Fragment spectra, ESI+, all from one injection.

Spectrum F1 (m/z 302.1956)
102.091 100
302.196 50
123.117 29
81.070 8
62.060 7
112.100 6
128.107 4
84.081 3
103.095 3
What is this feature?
[M+H]+ of C15H27NO5; best candidate, uncertain: CC1(C)CC(OC(=O)CCC(=O)O)CC(C)(C)N1CCO. Observed at 40 s.
Assigned peaks: 302.196 = C15H28NO5+ (precursor) | 128.107 = C7H14NO+ | 123.117 = C9H15+ | 102.091 = C5H12NO+ | 81.070 = C6H9+ | 62.060 = C2H8NO+
Possible structures for C15H27NO5 [M+H]+ (probability): CC1(C)CC(OC(=O)CCC(=O)O)CC(C)(C)N1CCO: 0.65 | CC1(C)CC(O)CC(C)(C)N1CCOC(=O)CCC(=O)O: 0.05 | CCON1C(C)(C)CC(OC(=O)CCC(=O)O)CC1(C)C: 0.04 | CC(O)N1C(C)(C)CC(OC(=O)CCC(=O)O)CC1(C)C: 0.03 | other: 0.23

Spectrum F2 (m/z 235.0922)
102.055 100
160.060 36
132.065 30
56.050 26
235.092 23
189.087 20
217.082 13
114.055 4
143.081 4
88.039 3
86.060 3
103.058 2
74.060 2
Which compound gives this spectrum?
Likely Ethylenediaminetriacetic acid, O=C(O)CNCCN(CC(=O)O)CC(=O)O (C8H14N2O6, [M+H]+). Likely class: Carboxylic acids and derivatives. Observed at 24 s.
Assigned peaks: 235.092 = C8H15N2O6+ (precursor) | 217.082 = C8H13N2O5+ (loss of H2O) | 189.087 = C7H13N2O4+ (loss of CH2O2) | 160.060 = C6H10NO4+ (loss of C2H5NO2) | 132.065 = C5H10NO3+ | 102.055 = C4H8NO2+ | 56.050 = C3H6N+
Possible structures for C8H14N2O6 [M+H]+ (probability): Ethylenediaminetriacetic acid, O=C(O)CNCCN(CC(=O)O)CC(=O)O: 0.71 | other: 0.29

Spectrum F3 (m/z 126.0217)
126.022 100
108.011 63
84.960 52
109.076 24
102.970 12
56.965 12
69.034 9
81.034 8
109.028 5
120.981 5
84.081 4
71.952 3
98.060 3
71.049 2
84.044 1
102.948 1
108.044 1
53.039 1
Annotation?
Best structure, with high confidence: Taurine, NCCS(=O)(=O)O (C2H7NO3S, [M+H]+). Observed at 25 s.

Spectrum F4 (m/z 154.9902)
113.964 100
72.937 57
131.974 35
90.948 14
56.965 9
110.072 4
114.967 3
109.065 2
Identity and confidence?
Likely inorganic or metal-containing ion. Observed at 45 s.

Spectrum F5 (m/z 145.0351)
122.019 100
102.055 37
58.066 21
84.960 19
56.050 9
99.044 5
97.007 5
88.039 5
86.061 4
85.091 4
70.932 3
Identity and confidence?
Unassigned. Observed at 45 s.

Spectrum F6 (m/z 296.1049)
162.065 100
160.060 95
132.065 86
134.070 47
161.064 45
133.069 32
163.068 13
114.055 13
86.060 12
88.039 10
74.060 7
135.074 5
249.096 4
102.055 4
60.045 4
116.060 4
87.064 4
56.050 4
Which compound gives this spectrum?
Small ions: 132.065 C5H10NO3+, 114.055 C5H8NO2+, 88.039 C3H6NO2+, 86.060 C4H8NO+, 74.060 C3H8NO+. Observed at 28 s.

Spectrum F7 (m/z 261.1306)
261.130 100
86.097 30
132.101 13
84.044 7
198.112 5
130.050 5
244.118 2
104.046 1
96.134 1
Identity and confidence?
Small ions: 132.101 C6H14NO2+, 86.097 C5H12N+, 84.044 C4H6NO+. Possible markers: 86.097 (leucine or isoleucine immonium), 84.044 (glutamate or glutamine fragment). Observed at 51 s.

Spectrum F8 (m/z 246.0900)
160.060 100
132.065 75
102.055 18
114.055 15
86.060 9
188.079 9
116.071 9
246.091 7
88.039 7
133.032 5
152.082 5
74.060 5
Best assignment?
Small ions: 152.082 C7H10N3O+, 132.065 C5H10NO3+, 116.071 C5H10NO2+, 114.055 C5H8NO2+, 102.055 C4H8NO2+, 88.039 C3H6NO2+, 86.060 C4H8NO+, 74.060 C3H8NO+. Observed at 37 s.

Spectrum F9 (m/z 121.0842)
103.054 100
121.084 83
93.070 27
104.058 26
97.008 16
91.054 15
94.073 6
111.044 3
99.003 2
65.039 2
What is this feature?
Unknown. Observed at 41 s.

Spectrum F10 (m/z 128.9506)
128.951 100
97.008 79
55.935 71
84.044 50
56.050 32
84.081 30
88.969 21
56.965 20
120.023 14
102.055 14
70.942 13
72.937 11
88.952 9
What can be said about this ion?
Likely inorganic or metal-containing ion. Observed at 46 s.

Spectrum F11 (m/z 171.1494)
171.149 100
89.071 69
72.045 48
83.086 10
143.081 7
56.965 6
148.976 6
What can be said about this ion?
C9H19N2O+; most likely C9H18N2O as [M+H]+. No structure assigned. Observed at 43 s.
Assigned peaks: 171.149 = C9H19N2O+ (precursor) | 89.071 = C3H9N2O+ (loss of C6H10) | 83.086 = C6H11+ (loss of C3H8N2O) | 72.045 = C3H6NO+ (loss of C6H13N)
Possible structures for C9H18N2O [M+H]+ (probability): 3-Cyclohexyl-1,1-dimethylurea, CN(C)C(=O)NC1CCCCC1: 0.28 | other: 0.72

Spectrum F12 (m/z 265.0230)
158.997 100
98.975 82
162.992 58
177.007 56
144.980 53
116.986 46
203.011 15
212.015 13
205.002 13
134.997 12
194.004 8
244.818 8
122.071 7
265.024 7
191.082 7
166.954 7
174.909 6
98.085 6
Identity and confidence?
Likely calcium adduct ion: CaC7H13O8+. Observed at 26 s.

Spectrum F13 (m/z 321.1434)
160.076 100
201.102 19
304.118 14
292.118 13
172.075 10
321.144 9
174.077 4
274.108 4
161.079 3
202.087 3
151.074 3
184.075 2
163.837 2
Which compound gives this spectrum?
Candidate ion formulas, none certain: C16H21N2O5+ (score 0.82, explains 74%). Top candidate: [M+H]+ of C16H20N2O5. Under C16H21N2O5+: fragment formulas: 304.118 C16H18NO5+, 292.118 C15H18NO5+, 201.102 C12H13N2O+, 174.077 C7H12NO4+, 172.075 C11H10NO+, 160.076 C10H10NO+. Mass differences fit NH3 to 304.118. Observed at 29 s.

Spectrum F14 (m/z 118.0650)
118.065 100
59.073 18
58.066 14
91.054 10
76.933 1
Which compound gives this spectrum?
Composition C8H8N+; not identified further. Observed at 53 s.

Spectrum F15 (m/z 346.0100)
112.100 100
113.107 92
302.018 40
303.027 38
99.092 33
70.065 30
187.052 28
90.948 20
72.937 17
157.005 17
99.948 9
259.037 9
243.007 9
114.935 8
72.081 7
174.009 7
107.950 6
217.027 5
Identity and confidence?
Likely iron adduct ion: FeC10H14N2O8+. Observed at 31 s.

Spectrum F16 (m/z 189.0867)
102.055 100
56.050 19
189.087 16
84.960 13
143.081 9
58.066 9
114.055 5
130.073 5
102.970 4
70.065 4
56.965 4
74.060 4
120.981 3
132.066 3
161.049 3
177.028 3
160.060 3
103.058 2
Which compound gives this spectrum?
[M+H]+ of C7H12N2O4; best candidate, uncertain: 2-[3-(carboxymethyl)imidazolidin-1-yl]acetic acid, O=C(O)CN1CCN(CC(=O)O)C1. Likely class: Carboxylic acids and derivatives. Observed at 28 s.
Assigned peaks: 189.087 = C7H13N2O4+ (precursor) | 143.081 = C6H11N2O2+ (loss of CH2O2) | 114.055 = C5H8NO2+ (loss of C2H5NO2) | 102.055 = C4H8NO2+ (loss of C3H5NO2) | 70.065 = C4H8N+ | 58.066 = C3H8N+ | 56.050 = C3H6N+
Possible structures for C7H12N2O4 [M+H]+ (probability): 2-[3-(carboxymethyl)imidazolidin-1-yl]acetic acid, O=C(O)CN1CCN(CC(=O)O)C1: 0.62 | other: 0.38

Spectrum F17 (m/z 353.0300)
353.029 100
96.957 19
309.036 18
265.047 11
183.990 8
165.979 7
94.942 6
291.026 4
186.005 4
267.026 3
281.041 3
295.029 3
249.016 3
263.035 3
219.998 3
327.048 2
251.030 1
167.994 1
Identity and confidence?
Likely calcium adduct ion: CaC13H12N3O5Na+. Observed at 23 s.

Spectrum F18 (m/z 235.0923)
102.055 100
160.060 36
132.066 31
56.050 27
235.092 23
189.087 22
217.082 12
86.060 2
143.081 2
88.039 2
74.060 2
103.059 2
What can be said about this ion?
Likely Ethylenediaminetriacetic acid, O=C(O)CNCCN(CC(=O)O)CC(=O)O (C8H14N2O6, [M+H]+). Likely class: Carboxylic acids and derivatives. Observed at 54 s.
Assigned peaks: 235.092 = C8H15N2O6+ (precursor) | 217.082 = C8H13N2O5+ (loss of H2O) | 189.087 = C7H13N2O4+ (loss of CH2O2) | 160.060 = C6H10NO4+ (loss of C2H5NO2) | 132.066 = C5H10NO3+ | 102.055 = C4H8NO2+ | 56.050 = C3H6N+
Possible structures for C8H14N2O6 [M+H]+ (probability): Ethylenediaminetriacetic acid, O=C(O)CNCCN(CC(=O)O)CC(=O)O: 0.71 | other: 0.29

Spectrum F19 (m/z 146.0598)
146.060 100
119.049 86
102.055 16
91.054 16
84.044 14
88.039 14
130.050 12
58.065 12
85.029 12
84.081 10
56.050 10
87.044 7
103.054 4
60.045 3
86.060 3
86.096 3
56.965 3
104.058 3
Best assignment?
Tentative composition C9H8NO+. Observed at 30 s.
Assigned peaks: 146.060 = C9H8NO+ (precursor) | 119.049 = C8H7O+ (loss of HCN) | 103.054 = C8H7+ (loss of HNCO) | 91.054 = C7H7+ (loss of C2HNO)

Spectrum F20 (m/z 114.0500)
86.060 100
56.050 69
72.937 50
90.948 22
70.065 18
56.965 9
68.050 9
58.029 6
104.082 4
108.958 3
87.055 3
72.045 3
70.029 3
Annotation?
Unknown. Observed at 25 s.

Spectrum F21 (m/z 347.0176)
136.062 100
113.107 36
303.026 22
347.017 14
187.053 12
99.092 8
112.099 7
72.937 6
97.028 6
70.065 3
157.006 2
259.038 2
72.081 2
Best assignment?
Likely iron adduct ion: FeC10H15N2O8+. A better scan would help confirm this. Observed at 28 s.

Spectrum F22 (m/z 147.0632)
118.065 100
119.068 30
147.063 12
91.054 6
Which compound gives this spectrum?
No confident match or formula. Observed at 55 s.

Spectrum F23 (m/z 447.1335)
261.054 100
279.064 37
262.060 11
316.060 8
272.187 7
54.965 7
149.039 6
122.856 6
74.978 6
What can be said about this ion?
Candidate ion formulas, none certain: C20H23N4O6S+ (score 0.52, explains 78%). Top candidate: [M+H]+ of C20H22N4O6S. Observed at 55 s.

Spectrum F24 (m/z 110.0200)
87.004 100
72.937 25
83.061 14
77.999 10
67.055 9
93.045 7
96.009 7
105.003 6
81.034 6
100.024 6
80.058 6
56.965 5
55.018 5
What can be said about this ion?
Likely magnesium adduct ion: MgC2H4N3O+. A better scan would help confirm this. Observed at 50 s.

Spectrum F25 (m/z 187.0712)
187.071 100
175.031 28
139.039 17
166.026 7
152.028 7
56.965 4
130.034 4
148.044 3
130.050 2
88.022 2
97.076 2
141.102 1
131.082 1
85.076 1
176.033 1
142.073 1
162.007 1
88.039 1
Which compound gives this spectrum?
Small ions: 139.039 C7H7O3+, 130.050 C5H8NO3+, 97.076 C5H9N2+. Observed at 44 s.

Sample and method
Sample origin: Mus musculus
Instrument: Q Exactive
Latitude and longitude as deposited: 40.10 N, 107.25 W
Setting: normal light:dark cycle
Social defeat: yes
Material: blood plasma
Time: day 64
Strain: C57BL/6N
Treatment: vehicle (borate-buffered saline)
Method: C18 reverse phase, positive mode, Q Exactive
Dataset: ONR Primary - plasma
